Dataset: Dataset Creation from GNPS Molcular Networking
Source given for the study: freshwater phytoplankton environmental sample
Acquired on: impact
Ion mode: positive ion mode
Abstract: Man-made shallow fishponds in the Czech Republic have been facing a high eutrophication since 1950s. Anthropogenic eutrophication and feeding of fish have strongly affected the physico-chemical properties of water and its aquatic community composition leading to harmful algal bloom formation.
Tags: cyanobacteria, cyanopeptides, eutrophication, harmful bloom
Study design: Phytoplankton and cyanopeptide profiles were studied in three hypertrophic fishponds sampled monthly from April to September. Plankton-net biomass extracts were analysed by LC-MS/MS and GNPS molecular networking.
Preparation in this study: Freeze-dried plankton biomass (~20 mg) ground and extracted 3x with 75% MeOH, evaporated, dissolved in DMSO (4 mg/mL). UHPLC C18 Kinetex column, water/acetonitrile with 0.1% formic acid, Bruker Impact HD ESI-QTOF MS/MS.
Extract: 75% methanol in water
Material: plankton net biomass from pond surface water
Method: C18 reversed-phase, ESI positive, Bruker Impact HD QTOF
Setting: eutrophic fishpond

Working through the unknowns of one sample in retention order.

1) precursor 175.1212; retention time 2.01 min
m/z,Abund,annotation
97.0761,5,C5H9N2+ loss of CH6N2O2
98.0599,5,C5H8NO+ loss of CH7N3O
112.0869,18,C5H10N3+ loss of CH5NO2
113.0705,2,
114.1018,3,
115.0872,2,
116.0708,100,C5H10NO2+ (piece *CCCC(N)C(=O)O)
117.0740,6,
130.0978,73,C5H12N3O+ loss of CH3NO
131.0996,6,
158.0938,17,
175.1194,24,C6H15N4O2+ precursor
Interpretation: Likely Arginine, NC(N)=NCCCC(N)C(=O)O (C6H14N4O2, [M+H]+). Class: Carboxylic acids and derivatives. (p = 0.90).
Possible structures for C6H14N4O2 [M+H]+ (probability): Arginine, NC(N)=NCCCC(N)C(=O)O, p=0.90 | not listed, p=0.10

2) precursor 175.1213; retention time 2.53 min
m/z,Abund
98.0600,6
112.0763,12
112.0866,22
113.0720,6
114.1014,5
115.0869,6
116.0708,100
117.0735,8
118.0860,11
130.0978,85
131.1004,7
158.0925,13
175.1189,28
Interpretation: Losses from the precursor: CH3NO to 130.0978. Small ions: 118.0860 C5H12NO2+, 116.0708 C5H10NO2+. No formula scored well. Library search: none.

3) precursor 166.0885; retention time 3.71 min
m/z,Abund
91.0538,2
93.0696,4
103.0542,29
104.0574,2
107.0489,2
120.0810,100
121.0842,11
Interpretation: Losses from the precursor: CH2O2 to 120.0810. Small ions: 120.0810 C8H10N+. Often a marker: 120.0810 (phenylalanine immonium); isomers are possible. No formula scored well. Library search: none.

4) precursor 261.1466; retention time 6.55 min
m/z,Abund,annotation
84.0445,14,C4H6NO+
86.0963,28,C5H12N+
102.0546,5,C4H8NO2+
120.0803,7,C8H10N+
130.0502,55,C5H8NO3+
132.0805,11,C9H10N+
132.1017,100,C6H14NO2+
133.1051,11,
142.0495,9,C6H8NO3+
152.1071,5,C9H14NO+
170.1179,15,C9H16NO2+ loss of C2H5NO3
178.0862,9,C10H12NO2+ loss of CH9NO3
197.1318,6,
198.1126,60,C10H16NO3+ loss of CH5NO2
199.1159,9,
244.1176,24,C11H18NO5+ loss of NH3
261.1450,5,C11H21N2O5+ precursor
Interpretation: Tentatively gamma-Glutamylleucine, CC(C)CC(NC(=O)CCC(N)C(=O)O)C(=O)O or a related isomer (C11H20N2O5, [M+H]+). Class: Carboxylic acids and derivatives. (p = 0.54).
Possible structures for C11H20N2O5 [M+H]+ (probability): gamma-Glutamylleucine, CC(C)CC(NC(=O)CCC(N)C(=O)O)C(=O)O, p=0.54 | gamma-Glu-Ile, CCC(C)C(NC(=O)CCC(N)C(=O)O)C(=O)O, p=0.15 | 2-[[(4S)-4-amino-4-carboxybutanoyl]amino]hexanoic acid, CCCCC(NC(=O)CCC(N)C(=O)O)C(=O)O, p=0.08 | not listed, p=0.23

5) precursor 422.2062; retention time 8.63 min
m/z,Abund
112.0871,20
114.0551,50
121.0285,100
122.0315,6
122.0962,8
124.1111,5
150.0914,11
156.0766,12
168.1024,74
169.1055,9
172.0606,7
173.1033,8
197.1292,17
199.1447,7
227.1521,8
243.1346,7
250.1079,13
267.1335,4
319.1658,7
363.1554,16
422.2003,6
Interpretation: Small ions: 173.1033 C6H13N4O2+, 168.1024 C9H14NO2+, 156.0766 C6H10N3O2+, 150.0914 C9H12NO+, 122.0962 C8H12N+, 114.0551 C5H8NO2+, 112.0871 C5H10N3+. Formula candidates: C19H28N5O6+, score 0.17. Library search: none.

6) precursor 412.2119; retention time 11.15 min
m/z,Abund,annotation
104.1072,73,C5H14NO+
105.1105,4,
125.0001,4,
184.0737,100,C5H15NO4P+
185.0780,6,
229.1435,6,C12H21O4+
258.1104,5,C8H21NO6P+
394.1978,4,C17H33NO7P+ loss of H2O
412.2104,19,C17H35NO8P+ precursor
Interpretation: A weak lead: LPC 9:1;O, C17H34NO8P, [M+H]+. (p = 0.51)

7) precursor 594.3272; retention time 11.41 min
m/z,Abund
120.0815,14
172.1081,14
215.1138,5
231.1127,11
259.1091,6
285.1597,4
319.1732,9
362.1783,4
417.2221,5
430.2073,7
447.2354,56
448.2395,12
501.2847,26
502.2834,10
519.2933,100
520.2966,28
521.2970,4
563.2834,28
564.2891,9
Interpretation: Losses from the precursor: C2H5NO2 to 519.2933. Small ions: 172.1081 C7H14N3O2+, 120.0815 C8H10N+. No formula scored well. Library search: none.

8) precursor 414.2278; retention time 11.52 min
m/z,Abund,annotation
104.1071,61,C5H14NO+
105.1099,4,
125.0000,3,
184.0739,100,C5H15NO4P+
185.0773,6,
231.1598,5,C12H23O4+
258.1118,3,
396.2150,6,C17H35NO7P+ loss of H2O
414.2255,23,C17H37NO8P+ precursor
Interpretation: A weak lead: LPC 9:0;O, C17H36NO8P, [M+H]+. (p = 0.85)

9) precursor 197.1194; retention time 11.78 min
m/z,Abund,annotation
91.0539,21,C7H7+
93.0695,17,C7H9+
95.0486,5,C6H7O+
105.0700,32,C8H9+ loss of C3H8O3
107.0856,76,C8H11+ loss of C3H6O3
108.0893,6,
109.1006,9,C8H13+ loss of C3H4O3
119.0857,9,C9H11+ loss of C2H6O3
121.0645,6,C8H9O+ loss of C3H8O2
123.0444,4,C7H7O2+ loss of C4H10O
123.1169,5,C9H15+ loss of C2H2O3
133.1016,100,C10H13+ loss of CH2O2 + H2O
134.1044,12,
135.1173,36,C10H15+ loss of CH2O3
137.0607,5,C8H9O2+ loss of C3H8O
137.0962,5,C9H13O+ loss of C2H4O2
151.1121,7,C10H15O+ loss of CH2O2
161.0963,36,C11H13O+ loss of 2 H2O
162.0999,7,
179.1070,76,C11H15O2+ loss of H2O
180.1103,11,
197.1184,15,C11H17O3+ precursor
Interpretation: Likely Loliolide, CC1(C)CC(O)CC2(C)OC(=O)C=C12 (C11H16O3, [M+H]+). (p = 0.84).
Possible structures for C11H16O3 [M+H]+ (probability): Loliolide, CC1(C)CC(O)CC2(C)OC(=O)C=C12, p=0.84 | not listed, p=0.16

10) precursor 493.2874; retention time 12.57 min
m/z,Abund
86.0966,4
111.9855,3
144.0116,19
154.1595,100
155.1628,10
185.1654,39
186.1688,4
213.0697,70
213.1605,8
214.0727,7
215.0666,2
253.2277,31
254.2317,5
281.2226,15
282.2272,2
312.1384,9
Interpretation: Small ions: 154.1595 C10H20N+. Formula candidates: C25H41N4O4S+, score 0.10. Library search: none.

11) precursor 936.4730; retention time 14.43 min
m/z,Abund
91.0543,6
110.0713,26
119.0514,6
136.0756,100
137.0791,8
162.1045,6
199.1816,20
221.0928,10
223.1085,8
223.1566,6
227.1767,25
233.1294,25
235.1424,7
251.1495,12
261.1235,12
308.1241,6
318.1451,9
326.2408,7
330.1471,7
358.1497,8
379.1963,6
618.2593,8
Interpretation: Small ions: 136.0756 C8H10NO+, 110.0713 C5H8N3+, 91.0543 C7H7+. Often a marker: 136.0756 (tyrosine immonium), 110.0713 (histidine immonium); isomers are possible. No formula scored well. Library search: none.

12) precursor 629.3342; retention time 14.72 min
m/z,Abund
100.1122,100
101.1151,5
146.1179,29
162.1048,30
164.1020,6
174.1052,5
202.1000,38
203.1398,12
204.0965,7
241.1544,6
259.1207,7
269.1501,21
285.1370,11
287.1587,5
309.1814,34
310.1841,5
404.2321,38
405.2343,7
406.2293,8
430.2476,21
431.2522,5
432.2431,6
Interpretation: Small ions: 146.1179 C7H16NO2+, 100.1122 C6H14N+. No formula scored well. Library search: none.

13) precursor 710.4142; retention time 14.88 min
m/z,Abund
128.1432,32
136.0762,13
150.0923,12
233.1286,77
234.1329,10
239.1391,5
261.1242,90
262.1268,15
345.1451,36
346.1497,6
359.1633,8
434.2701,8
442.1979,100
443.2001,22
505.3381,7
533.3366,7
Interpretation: Small ions: 136.0762 C8H10NO+, 128.1432 C8H18N+. No formula scored well. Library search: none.

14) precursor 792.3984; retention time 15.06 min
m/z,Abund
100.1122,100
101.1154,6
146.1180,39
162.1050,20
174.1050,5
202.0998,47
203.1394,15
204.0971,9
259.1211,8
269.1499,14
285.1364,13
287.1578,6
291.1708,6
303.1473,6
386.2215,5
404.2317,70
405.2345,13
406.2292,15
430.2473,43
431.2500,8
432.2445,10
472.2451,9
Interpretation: Small ions: 146.1180 C7H16NO2+, 100.1122 C6H14N+. No formula scored well. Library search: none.

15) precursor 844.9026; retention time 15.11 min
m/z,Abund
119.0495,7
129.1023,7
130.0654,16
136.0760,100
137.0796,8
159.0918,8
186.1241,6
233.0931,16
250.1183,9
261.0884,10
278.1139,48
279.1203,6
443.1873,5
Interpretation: Small ions: 159.0918 C10H11N2+, 136.0760 C8H10NO+, 130.0654 C9H8N+, 129.1023 C6H13N2O+. Often a marker: 136.0760 (tyrosine immonium), 130.0654 (indole methylene); isomers are possible. No formula scored well. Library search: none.

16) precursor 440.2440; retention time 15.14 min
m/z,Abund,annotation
104.1071,59,C5H14NO+
184.0739,100,C5H15NO4P+
185.0768,5,
422.2346,6,
440.2430,19,C19H39NO8P+ precursor
Interpretation: A weak lead: PC 11:0, C19H38NO8P, [M+H]+. (p = 0.91)

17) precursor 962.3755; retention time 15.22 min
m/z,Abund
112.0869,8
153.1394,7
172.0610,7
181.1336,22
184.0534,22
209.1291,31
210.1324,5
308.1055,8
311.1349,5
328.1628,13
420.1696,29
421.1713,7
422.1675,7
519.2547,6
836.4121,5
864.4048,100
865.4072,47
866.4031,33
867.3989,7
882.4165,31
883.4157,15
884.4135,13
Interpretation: Small ions: 153.1394 C9H17N2+, 112.0869 C5H10N3+. No formula scored well. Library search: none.

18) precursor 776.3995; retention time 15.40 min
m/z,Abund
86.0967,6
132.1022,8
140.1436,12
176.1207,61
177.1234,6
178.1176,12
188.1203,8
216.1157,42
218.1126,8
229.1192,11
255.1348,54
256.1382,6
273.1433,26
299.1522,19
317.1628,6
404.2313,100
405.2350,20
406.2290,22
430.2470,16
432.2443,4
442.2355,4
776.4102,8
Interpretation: Small ions: 140.1436 C9H18N+, 132.1022 C6H14NO2+, 86.0967 C5H12N+. No formula scored well. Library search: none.

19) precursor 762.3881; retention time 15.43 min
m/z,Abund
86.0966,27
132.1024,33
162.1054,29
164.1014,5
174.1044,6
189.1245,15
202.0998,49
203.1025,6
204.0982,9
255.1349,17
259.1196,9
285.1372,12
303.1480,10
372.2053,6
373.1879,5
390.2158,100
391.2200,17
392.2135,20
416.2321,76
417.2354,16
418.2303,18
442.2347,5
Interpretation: Small ions: 132.1024 C6H14NO2+, 86.0966 C5H12N+. Often a marker: 86.0966 (leucine or isoleucine immonium); isomers are possible. No formula scored well. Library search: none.

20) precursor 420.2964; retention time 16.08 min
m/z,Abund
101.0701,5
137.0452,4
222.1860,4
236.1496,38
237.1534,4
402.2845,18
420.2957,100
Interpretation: Losses from the precursor: H2O to 402.2845. Formula candidates: C21H42NO7+, score 0.86. Top candidate: [M+H]+ of C21H41NO7. If C21H42NO7+: fragment formulas: 402.2845 C21H40NO6+, 236.1496 C10H22NO5+, 222.1860 C14H24NO+, 137.0452 C4H9O5+. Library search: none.

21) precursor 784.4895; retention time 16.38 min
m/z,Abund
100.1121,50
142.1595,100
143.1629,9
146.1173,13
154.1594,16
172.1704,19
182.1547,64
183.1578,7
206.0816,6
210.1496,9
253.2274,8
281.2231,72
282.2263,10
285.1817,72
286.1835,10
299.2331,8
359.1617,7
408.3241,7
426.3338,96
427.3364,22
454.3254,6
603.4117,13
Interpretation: Small ions: 172.1704 C10H22NO+, 154.1594 C10H20N+, 142.1595 C9H20N+, 100.1121 C6H14N+. No formula scored well. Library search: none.

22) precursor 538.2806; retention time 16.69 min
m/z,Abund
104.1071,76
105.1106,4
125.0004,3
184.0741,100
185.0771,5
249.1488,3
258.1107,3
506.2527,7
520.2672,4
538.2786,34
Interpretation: Formula candidates: C29H41NNaO7+, score 0.74. Top candidate: [M+Na]+ of C29H41NO7. If C29H41NNaO7+: fragments: 506.2527 C28H37NNaO6+, 184.0741 C10H11NNaO+, 104.1071 C5H14NO+. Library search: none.
